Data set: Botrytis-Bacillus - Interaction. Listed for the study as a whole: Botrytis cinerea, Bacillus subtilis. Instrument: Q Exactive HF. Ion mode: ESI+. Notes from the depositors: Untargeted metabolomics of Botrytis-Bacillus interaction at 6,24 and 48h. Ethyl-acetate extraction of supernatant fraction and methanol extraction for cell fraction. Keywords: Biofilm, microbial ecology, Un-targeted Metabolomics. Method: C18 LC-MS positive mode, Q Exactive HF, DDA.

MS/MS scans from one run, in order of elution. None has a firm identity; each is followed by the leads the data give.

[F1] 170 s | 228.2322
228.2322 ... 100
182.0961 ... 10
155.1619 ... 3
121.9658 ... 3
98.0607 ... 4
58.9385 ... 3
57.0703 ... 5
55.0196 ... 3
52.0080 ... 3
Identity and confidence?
Tentative composition C14H30NO+. A better scan would help confirm this.

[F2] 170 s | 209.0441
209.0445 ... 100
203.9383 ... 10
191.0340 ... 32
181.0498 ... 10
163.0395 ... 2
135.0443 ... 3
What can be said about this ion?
Tentative composition C10H9O5+. A better scan would help confirm this.
Fragment ions: 135.0443 = C8H7O2+ loss of C2H2O3; 163.0395 = C9H7O3+ loss of CH2O2; 181.0498 = C9H9O4+ loss of CO; 191.0340 = C10H7O4+ loss of H2O; 209.0445 = precursor

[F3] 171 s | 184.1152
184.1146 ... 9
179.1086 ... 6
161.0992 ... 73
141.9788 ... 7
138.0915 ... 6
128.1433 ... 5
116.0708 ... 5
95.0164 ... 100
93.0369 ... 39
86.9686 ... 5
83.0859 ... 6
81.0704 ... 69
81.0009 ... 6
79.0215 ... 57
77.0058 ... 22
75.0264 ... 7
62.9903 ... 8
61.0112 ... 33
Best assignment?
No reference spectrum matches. No confident formula. By mass alone: 83.0859 C6H11+, 81.0704 C6H9+.

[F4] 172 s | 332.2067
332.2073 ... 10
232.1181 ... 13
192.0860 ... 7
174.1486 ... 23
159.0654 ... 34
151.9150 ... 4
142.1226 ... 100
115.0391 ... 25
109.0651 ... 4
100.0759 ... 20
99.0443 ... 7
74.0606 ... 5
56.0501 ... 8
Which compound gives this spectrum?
Tentative composition C16H30NO6+.
Fragment ions: 56.0501 = C3H6N+; 74.0606 = C3H8NO+; 99.0443 = C5H7O2+; 100.0759 = C5H10NO+; 109.0651 = C7H9O+; 115.0391 = C5H7O3+; 142.1226 = C8H16NO+; 159.0654 = C7H11O4+; 174.1486 = C9H20NO2+; 232.1181 = C10H18NO5+; 332.2073 = precursor

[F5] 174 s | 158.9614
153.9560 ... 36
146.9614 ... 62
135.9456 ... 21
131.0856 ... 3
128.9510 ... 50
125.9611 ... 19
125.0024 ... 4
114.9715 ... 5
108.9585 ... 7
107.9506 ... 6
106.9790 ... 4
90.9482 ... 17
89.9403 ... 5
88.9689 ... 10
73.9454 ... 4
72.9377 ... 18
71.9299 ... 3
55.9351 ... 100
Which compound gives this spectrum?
Reads as inorganic or metal-containing ion.

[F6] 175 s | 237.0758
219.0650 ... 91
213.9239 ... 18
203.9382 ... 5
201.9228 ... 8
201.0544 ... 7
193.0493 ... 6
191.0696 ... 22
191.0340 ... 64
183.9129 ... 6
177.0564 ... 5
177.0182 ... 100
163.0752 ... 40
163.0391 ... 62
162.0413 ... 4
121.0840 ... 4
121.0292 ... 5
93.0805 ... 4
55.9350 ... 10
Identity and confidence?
Tentatively Orthosporin, CC(O)Cc1cc2cc(O)cc(O)c2c(=O)o1 (C12H12O5, [M+H]+). Likely class: Isocoumarins and derivatives.
Fragment ions: 121.0292 = C7H5O2+; 163.0391 = C9H7O3+ loss of C3H6O2; 163.0752 = C10H11O2+ loss of C2H2O3; 177.0182 = C9H5O4+ loss of C3H8O; 191.0340 = C10H7O4+ loss of C2H6O; 193.0493 = C10H9O4+ loss of C2H4O; 201.0544 = C12H9O3+ loss of 2 H2O; 219.0650 = C12H11O4+ loss of H2O
Structure candidates for C12H12O5 [M+H]+, most likely first: Orthosporin, CC(O)Cc1cc2cc(O)cc(O)c2c(=O)o1 0.66; something else 0.34

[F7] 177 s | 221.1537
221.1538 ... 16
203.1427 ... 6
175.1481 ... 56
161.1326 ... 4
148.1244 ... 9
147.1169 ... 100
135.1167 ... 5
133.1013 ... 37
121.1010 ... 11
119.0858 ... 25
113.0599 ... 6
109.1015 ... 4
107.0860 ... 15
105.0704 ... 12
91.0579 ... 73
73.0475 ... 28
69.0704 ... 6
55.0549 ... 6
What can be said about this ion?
C14H21O2+; most likely C14H20O2 as [M+H]+. No structure assigned.
Fragment ions: 55.0549 = C4H7+; 69.0704 = C5H9+; 105.0704 = C8H9+; 107.0860 = C8H11+; 109.1015 = C8H13+; 113.0599 = C6H9O2+; 119.0858 = C9H11+; 121.1010 = C9H13+; 133.1013 = C10H13+ loss of C4H8O2; 135.1167 = C10H15+ loss of C4H6O2; 147.1169 = C11H15+ loss of C3H6O2; 161.1326 = C12H17+ loss of C2H4O2; 175.1481 = C13H19+ loss of CH2O2; 203.1427 = C14H19O+ loss of H2O; 221.1538 = precursor

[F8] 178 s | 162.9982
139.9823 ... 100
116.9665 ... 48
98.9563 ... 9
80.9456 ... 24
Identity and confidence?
Reads as inorganic or metal-containing ion.

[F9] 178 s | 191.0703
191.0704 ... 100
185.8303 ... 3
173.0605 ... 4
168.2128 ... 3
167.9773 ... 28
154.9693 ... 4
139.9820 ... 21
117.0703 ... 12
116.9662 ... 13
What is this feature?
Ion formula C11H11O3+; adduct and structure open. A better scan would help confirm this.

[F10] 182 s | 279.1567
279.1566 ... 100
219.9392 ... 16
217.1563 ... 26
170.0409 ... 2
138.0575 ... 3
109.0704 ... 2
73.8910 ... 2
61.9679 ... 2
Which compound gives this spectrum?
Tentative composition C14H24NaO4+. A better scan would help confirm this.
Fragment ions: 217.1563 = C13H22NaO+ loss of CH2O3; 279.1566 = precursor

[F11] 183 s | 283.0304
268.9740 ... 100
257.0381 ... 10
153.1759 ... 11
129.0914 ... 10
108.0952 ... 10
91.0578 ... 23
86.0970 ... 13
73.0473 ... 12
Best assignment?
Reads as inorganic or metal-containing ion. A better scan would help confirm this.

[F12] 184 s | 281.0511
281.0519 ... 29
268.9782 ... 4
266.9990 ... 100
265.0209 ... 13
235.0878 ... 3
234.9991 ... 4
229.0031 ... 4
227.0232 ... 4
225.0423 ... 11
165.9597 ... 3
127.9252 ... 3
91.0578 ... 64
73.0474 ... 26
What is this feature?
Reads as siloxane background ion.

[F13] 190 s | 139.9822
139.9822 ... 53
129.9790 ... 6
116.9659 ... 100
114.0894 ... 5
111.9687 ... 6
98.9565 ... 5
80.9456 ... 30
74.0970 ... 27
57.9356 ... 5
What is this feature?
Reads as inorganic or metal-containing ion.

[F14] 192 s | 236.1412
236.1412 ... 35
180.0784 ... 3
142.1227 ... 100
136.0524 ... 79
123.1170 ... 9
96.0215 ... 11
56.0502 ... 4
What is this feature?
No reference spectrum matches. No confident formula. By mass alone: 142.1227 C8H16NO+, 123.1170 C9H15+.

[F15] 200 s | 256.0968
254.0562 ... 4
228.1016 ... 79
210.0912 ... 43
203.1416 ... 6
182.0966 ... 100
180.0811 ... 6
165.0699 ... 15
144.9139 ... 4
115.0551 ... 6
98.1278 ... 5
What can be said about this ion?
C15H14NO3+; most likely C15H13NO3 as [M+H]+. No structure assigned.
Fragment ions: 115.0551 = C9H7+; 165.0699 = C13H9+ loss of C2H5NO3; 180.0811 = C13H10N+ loss of C2H4O3; 182.0966 = C13H12N+ loss of C2H2O3; 210.0912 = C14H12NO+ loss of CH2O2; 228.1016 = C14H14NO2+ loss of CO
Structure candidates for C15H13NO3 [M+H]+, most likely first: O=Cc1ccc2n1C(Cc1ccccc1)C(=O)OC2 0.31; something else 0.69

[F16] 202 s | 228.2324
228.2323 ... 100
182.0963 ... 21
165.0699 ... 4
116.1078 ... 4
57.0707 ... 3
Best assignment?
Tentative composition C14H30NO+.

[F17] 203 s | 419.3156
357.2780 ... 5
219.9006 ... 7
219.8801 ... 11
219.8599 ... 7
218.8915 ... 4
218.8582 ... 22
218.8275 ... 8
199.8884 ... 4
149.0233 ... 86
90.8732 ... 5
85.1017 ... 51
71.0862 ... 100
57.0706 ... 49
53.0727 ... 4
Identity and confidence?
C26H43O4+; most likely C26H42O4 as [M+H]+. No structure assigned. Likely class: Benzene and substituted derivatives.
Fragment ions: 57.0706 = C4H9+; 71.0862 = C5H11+; 85.1017 = C6H13+; 149.0233 = C8H5O3+
Structure candidates for C26H42O4 [M+H]+, most likely first: Diisononyl phthalate, CC(C)CCCCCCOC(=O)c1ccccc1C(=O)OCCCCCCC(C)C 0.30; Bis(3,5,5-trimethylhexyl) phthalate, CC(CCOC(=O)c1ccccc1C(=O)OCCC(C)CC(C)(C)C)CC(C)(C)C 0.05; bis(2,4-dimethylheptyl) benzene-1,2-dicarboxylate, CCCC(C)CC(C)COC(=O)c1ccccc1C(=O)OCC(C)CC(C)CCC 0.03; something else 0.62

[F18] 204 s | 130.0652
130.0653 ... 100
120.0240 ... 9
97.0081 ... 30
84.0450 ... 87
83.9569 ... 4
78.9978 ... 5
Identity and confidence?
Tentative composition C9H8N+. Some main peaks are unassigned, so the spectrum may be mixed.

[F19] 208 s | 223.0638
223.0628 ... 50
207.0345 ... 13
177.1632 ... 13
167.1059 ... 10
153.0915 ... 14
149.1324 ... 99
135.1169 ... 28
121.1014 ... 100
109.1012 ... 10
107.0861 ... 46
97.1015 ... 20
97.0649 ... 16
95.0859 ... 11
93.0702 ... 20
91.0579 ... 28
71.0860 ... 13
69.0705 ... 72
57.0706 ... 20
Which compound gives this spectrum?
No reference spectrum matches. No confident formula. By mass alone: 107.0861 C8H11+, 97.1015 C7H13+, 97.0649 C6H9O+, 95.0859 C7H11+, 93.0702 C7H9+, 71.0860 C5H11+, 69.0705 C5H9+.

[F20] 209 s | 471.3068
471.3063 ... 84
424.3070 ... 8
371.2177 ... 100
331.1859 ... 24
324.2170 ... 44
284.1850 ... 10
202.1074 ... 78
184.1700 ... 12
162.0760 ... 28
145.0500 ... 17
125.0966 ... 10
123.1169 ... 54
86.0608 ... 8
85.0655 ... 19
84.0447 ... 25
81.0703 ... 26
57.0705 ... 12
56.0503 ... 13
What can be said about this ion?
Tentative composition C24H43N2O7+.
Fragment ions: 56.0503 = C3H6N+; 57.0705 = C4H9+; 81.0703 = C6H9+; 84.0447 = C4H6NO+; 85.0655 = C5H9O+; 86.0608 = C4H8NO+; 123.1169 = C9H15+; 125.0966 = C8H13O+; 145.0500 = C6H9O4+; 162.0760 = C6H12NO4+; 184.1700 = C11H22NO+; 202.1074 = C9H16NO4+; 324.2170 = C18H30NO4+; 471.3063 = precursor

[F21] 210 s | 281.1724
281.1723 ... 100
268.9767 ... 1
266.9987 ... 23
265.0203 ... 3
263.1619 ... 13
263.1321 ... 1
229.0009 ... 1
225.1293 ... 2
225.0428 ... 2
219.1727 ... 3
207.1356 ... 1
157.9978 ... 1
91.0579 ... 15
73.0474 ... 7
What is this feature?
Reads as siloxane background ion.

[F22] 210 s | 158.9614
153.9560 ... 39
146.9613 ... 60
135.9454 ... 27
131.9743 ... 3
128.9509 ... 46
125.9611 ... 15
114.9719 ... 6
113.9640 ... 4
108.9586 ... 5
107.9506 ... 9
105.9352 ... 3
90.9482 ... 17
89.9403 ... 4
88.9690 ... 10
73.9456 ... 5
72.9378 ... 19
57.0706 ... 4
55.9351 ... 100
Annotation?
Reads as inorganic or metal-containing ion.

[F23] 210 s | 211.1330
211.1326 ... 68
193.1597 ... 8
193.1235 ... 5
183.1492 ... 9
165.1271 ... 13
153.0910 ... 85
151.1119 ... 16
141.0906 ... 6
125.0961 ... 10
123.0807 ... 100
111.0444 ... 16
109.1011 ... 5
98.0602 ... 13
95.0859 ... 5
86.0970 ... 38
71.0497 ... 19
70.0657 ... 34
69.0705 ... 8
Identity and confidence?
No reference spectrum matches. No confident formula. Losses from the precursor: CH2O2 to 165.1271, C2H4O2 to 151.1119. By mass alone: 151.1119 C10H15O+, 125.0961 C8H13O+, 123.0807 C8H11O+, 111.0444 C6H7O2+, 86.0970 C5H12N+, 71.0497 C4H7O+, 69.0705 C5H9+.

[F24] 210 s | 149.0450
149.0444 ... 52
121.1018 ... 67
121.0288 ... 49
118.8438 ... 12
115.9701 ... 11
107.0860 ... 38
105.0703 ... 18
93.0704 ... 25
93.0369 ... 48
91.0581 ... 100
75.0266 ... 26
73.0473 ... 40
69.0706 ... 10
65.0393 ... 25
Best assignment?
Tentative composition C5H9O5+. A better scan would help confirm this. Some main peaks are unassigned, so the spectrum may be mixed.

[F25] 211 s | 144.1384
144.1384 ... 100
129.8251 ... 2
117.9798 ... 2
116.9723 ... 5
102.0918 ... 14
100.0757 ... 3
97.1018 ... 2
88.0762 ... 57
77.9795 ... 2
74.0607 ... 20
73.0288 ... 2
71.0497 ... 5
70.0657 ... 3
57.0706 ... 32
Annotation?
C8H18NO+; most likely C8H17NO as [M+H]+. No structure assigned.
Fragment ions: 57.0706 = C4H9+ loss of C4H9NO; 70.0657 = C4H8N+ loss of C4H10O; 71.0497 = C4H7O+ loss of C4H11N; 74.0607 = C3H8NO+ loss of C5H10; 88.0762 = C4H10NO+ loss of C4H8; 97.1018 = C7H13+ loss of CH5NO; 100.0757 = C5H10NO+ loss of C3H8; 102.0918 = C5H12NO+ loss of C3H6; 144.1384 = precursor
